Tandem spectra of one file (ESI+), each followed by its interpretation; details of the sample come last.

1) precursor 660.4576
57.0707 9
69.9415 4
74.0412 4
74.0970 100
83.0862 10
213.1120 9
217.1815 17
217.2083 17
Small ions: 83.0862 C6H11+, 74.0970 C4H12N+. Formula candidates: C33H68NNaO8P+ 0.46; C35H67NO8P+ 0.09. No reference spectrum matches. Elutes at 667 s.

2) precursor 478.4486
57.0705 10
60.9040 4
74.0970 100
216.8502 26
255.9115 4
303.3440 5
Small ions: 74.0970 C4H12N+, 57.0705 C4H9+. No confident formula. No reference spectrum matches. Elutes at 670 s.

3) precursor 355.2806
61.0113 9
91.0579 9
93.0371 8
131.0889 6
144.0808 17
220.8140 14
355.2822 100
Reads as siloxane background ion. A better scan would help confirm this. Confidence 0.87. Elutes at 676 s.

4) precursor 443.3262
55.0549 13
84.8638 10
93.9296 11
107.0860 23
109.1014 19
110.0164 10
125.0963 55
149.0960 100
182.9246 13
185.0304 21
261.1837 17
Small ions: 149.0960 C10H13O+, 125.0963 C8H13O+, 107.0860 C8H11+. No confident formula. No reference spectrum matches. Elutes at 690 s.

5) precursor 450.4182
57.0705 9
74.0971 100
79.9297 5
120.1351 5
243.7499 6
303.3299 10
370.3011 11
Small ions: 74.0971 C4H12N+, 57.0705 C4H9+. No confident formula. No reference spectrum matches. Elutes at 694 s.

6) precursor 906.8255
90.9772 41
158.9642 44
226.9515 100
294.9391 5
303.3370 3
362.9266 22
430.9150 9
Probably not a sample metabolite as such: salt cluster ion, C13H13O26Na14+. A better scan would help confirm this. Confidence 0.88. Elutes at 723 s.

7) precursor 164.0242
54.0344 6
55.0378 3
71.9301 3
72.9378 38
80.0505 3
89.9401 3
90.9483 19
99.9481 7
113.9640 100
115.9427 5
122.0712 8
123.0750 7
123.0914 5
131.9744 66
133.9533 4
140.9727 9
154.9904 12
Reads as inorganic or metal-containing ion. Confidence 0.65. Elutes at 841 s.

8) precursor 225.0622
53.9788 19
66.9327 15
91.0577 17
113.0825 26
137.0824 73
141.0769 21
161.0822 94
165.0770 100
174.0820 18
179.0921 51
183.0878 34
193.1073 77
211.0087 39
Small ions: 137.0824 C6H9N4+. No confident formula. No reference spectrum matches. Elutes at 882 s.

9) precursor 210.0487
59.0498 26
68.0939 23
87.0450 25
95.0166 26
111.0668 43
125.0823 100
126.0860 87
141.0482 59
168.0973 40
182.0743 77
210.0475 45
Small ions: 59.0498 C3H7O+. No confident formula. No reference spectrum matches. Elutes at 951 s.

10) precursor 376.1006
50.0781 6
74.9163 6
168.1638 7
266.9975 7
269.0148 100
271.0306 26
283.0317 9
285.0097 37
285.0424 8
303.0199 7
Formula candidates: C19H19FNO4S+ 0.14. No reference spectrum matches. Elutes at 957 s.

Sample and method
Acquired on: Q Exactive HF
Preparation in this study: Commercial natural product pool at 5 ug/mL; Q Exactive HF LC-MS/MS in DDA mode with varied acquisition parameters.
Sample metadata: dose: 5 ug/mL; material: commercial natural products pool; method: DDA, MS2 resolution 15K
Title: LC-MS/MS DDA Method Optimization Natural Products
Keywords: Natural compounds, Parameters, DDA
